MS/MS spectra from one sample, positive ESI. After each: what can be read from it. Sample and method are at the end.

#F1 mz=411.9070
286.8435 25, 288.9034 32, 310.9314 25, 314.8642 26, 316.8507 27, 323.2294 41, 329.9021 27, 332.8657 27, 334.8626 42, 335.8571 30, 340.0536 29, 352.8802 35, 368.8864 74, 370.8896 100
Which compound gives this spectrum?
Likely inorganic or metal-containing ion. (p = 0.65). Retention time: 262 s.

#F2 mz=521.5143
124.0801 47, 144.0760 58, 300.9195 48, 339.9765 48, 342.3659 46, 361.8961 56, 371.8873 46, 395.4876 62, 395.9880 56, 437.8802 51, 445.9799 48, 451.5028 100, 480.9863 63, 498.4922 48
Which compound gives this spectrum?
Likely inorganic or metal-containing ion. (p = 0.65). Retention time: 269 s.

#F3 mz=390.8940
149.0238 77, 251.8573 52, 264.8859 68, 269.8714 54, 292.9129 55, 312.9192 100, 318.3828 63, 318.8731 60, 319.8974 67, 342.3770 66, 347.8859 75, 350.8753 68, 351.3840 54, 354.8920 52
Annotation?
Likely inorganic or metal-containing ion. (p = 0.65). Retention time: 287 s.

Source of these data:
Sample origin: Homo sapiens
Instrument: maXis
Preparation in this study: Mucus samples analysed by UPLC-MS/MS on a maXis QTOF instrument.
Sample: material: lung mucus (sputum)
Data set: CF sinusitis samples
MassIVE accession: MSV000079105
